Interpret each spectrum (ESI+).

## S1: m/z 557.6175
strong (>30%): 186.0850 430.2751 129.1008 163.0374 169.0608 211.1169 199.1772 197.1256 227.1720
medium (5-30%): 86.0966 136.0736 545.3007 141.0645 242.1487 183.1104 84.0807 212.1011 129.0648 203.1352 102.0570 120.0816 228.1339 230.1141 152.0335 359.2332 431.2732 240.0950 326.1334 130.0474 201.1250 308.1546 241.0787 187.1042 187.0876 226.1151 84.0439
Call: By mass alone: 86.0966 C5H12N+, 84.0807 C5H10N+, 84.0439 C4H6NO+. Possible markers: 86.0966 (leucine or isoleucine immonium), 84.0807 (lysine or pipecolate immonium). It comes off at 4.4 min.

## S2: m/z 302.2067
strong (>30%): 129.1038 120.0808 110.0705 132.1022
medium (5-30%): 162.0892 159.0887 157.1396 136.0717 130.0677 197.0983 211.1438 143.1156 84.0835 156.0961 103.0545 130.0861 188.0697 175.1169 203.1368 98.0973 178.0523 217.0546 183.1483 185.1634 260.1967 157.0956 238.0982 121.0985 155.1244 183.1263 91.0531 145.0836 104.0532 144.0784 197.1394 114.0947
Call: Tentative composition C14H28N3O4+. This spectrum alone may not be enough to confirm it. It comes off at 4.4 min.

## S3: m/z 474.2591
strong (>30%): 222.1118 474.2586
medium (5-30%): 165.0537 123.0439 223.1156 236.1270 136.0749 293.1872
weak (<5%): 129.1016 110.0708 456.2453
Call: [M+H]+ of C25H35N3O6, probably Di-dihydrocaffeoyl spermidine, O=C(CCc1ccc(O)c(O)c1)NCCCCNCCCNC(=O)CCc1ccc(O)c(O)c1. Likely class: Phenols. (p = 0.78). It comes off at 4.5 min.
Possible structures for C25H35N3O6 [M+H]+ (probability): 78% Di-dihydrocaffeoyl spermidine, O=C(CCc1ccc(O)c(O)c1)NCCCCNCCCNC(=O)CCc1ccc(O)c(O)c1 | 6% NCCCCN(CCCNC(=O)CCc1ccc(O)c(O)c1)C(=O)CCc1ccc(O)c(O)c1 | 3% NCCCNCCCCN(C(=O)CCc1ccc(O)c(O)c1)C(=O)CCc1ccc(O)c(O)c1 | 3% NCCCN(CCCCNC(=O)CCc1ccc(O)c(O)c1)C(=O)CCc1ccc(O)c(O)c1 | 10% none of these
Peak assignments: 474.2586 C25H36N3O6+ (precursor) | 456.2453 C25H34N3O5+ (loss of H2O) | 236.1270 C13H18NO3+ (*CCCCNC(=O)CCc1ccc(O)c(O)c1) | 222.1118 C12H16NO3+ (*CCCNC(=O)CCc1ccc(O)c(O)c1) | 165.0537 C9H9O3+ (*C(=O)CCc1ccc(O)c(O)c1) | 136.0749 C8H10NO+ | 123.0439 C7H7O2+ (*Cc1ccc(O)c(O)c1) | 110.0708 C5H8N3+

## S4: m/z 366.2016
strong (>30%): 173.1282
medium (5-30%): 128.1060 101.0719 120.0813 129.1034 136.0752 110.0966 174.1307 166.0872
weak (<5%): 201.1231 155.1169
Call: C18H28N3O5+; most likely C18H27N3O5 as [M+H]+. No structure assigned. This scan alone may not settle the call. (p = 0.83). It comes off at 4.6 min.
Possible structures for C18H27N3O5 [M+H]+ (probability): 43% Thr-Val-Phe, CC(C)C(NC(=O)C(N)C(C)O)C(=O)NC(Cc1ccccc1)C(=O)O | 57% none of these
Peak assignments: 201.1231 C9H17N2O3+ | 173.1282 C8H17N2O2+ | 166.0872 C9H12NO2+ | 155.1169 C8H15N2O+ | 136.0752 C8H10NO+ | 128.1060 C7H14NO+ | 110.0966 C7H12N+ | 101.0719 C4H9N2O+

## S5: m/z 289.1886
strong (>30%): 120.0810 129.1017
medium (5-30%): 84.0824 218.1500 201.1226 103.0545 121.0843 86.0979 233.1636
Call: Unknown. It comes off at 4.5 min.

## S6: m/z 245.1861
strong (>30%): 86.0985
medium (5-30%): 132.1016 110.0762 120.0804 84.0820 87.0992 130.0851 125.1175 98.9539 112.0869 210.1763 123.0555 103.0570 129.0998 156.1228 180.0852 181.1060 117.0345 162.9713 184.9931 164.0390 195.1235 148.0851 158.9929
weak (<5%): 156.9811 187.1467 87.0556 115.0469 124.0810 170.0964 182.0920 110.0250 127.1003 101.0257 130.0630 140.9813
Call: C12H25N2O3+; most likely C12H24N2O3 as [M+H]+. No structure assigned. Some main peaks are unassigned, so the spectrum may be mixed. It comes off at 4.5 min.

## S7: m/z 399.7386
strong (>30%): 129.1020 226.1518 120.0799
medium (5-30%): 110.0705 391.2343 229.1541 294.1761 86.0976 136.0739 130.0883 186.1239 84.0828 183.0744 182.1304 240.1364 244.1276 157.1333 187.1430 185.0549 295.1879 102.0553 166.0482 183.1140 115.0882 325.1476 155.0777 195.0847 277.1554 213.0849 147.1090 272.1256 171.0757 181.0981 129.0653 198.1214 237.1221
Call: By mass alone: 129.0653 C5H9N2O2+, 102.0553 C4H8NO2+. It comes off at 4.5 min.

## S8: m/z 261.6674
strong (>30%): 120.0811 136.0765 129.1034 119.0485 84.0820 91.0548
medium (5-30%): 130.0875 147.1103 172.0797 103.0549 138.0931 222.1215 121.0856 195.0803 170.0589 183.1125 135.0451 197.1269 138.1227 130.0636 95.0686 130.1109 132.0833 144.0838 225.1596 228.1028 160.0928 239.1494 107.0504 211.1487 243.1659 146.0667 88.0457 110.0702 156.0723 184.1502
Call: No annotation. It comes off at 4.4 min.

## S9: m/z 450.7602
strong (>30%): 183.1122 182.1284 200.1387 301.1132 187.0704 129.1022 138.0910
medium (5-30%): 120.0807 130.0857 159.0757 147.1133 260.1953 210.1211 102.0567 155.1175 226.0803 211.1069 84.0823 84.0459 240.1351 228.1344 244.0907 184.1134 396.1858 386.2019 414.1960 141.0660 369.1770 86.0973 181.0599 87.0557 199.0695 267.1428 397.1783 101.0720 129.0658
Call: By mass alone: 159.0757 C6H11N2O3+, 87.0557 C3H7N2O+, 86.0973 C5H12N+. It comes off at 4.6 min.

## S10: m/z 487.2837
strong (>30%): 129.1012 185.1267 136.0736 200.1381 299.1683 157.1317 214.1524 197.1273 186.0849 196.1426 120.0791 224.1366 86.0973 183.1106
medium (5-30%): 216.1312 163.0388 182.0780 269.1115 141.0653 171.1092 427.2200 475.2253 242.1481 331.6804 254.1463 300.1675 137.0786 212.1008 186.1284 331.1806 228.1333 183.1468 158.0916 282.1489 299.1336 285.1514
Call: By mass alone: 141.0653 C6H9N2O2+, 86.0973 C5H12N+. Possible markers: 86.0973 (leucine or isoleucine immonium). It comes off at 4.4 min.

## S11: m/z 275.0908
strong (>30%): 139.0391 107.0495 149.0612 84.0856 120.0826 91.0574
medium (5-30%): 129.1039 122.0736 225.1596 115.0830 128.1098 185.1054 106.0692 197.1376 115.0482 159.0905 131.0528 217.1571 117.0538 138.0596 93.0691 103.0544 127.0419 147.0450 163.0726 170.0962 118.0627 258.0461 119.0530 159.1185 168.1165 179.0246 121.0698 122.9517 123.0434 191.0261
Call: By mass alone: 170.0962 C12H12N+, 117.0538 C5H9O3+, 107.0495 C7H7O+, 103.0544 C8H7+. It comes off at 4.5 min.

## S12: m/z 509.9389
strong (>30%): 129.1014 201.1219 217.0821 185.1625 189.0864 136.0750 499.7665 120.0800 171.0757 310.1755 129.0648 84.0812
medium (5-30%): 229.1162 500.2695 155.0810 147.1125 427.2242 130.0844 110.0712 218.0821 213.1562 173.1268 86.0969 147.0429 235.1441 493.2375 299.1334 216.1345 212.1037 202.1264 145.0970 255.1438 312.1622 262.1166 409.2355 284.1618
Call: By mass alone: 86.0969 C5H12N+, 84.0812 C5H10N+. Possible markers: 86.0969 (leucine or isoleucine immonium), 84.0812 (lysine or pipecolate immonium). It comes off at 4.6 min.

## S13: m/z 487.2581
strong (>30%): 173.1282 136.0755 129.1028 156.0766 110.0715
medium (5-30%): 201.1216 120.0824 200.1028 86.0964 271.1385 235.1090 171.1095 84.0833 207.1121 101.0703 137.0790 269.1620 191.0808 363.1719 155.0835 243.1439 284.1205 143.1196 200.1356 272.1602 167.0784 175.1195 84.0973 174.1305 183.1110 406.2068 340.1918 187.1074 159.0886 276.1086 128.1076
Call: By mass alone: 128.1076 C7H14NO+, 101.0703 C4H9N2O+, 86.0964 C5H12N+. Possible markers: 86.0964 (leucine or isoleucine immonium). It comes off at 4.5 min.

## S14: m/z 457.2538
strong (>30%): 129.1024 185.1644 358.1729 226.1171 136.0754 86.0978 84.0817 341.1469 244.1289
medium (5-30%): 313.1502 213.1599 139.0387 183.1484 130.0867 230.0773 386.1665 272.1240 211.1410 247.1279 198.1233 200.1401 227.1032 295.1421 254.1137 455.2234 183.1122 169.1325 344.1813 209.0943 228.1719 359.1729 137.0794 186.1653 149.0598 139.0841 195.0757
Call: By mass alone: 130.0867 C6H12NO2+, 84.0817 C5H10N+. Possible markers: 84.0817 (lysine or pipecolate immonium). It comes off at 4.5 min.

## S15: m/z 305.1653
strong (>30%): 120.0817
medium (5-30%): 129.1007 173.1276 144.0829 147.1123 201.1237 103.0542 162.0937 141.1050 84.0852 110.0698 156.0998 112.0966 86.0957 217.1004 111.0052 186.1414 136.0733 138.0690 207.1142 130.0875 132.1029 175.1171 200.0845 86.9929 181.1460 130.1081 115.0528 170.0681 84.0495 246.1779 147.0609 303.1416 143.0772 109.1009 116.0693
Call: By mass alone: 132.1029 C6H14NO2+, 109.1009 C8H13+, 103.0542 C8H7+, 86.0957 C5H12N+. It comes off at 4.4 min.

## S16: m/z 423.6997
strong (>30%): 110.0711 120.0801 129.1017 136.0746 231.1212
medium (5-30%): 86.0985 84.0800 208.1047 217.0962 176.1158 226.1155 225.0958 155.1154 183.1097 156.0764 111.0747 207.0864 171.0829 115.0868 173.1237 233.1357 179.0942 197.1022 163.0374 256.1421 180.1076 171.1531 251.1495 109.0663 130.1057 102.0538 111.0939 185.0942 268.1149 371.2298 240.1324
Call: By mass alone: 115.0868 C5H11N2O+, 102.0538 C4H8NO2+, 84.0800 C5H10N+. Possible markers: 84.0800 (lysine or pipecolate immonium). It comes off at 4.4 min.

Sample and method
Sample origin: Solanum tuberosum
Acquired on: maXis Impact
Flesh color: Red
Strain: All Red
Material: potato tuber
Method: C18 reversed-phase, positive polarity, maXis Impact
Treatment: Baked
Title: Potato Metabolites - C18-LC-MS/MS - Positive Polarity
Tags: Potato metabolites
MassIVE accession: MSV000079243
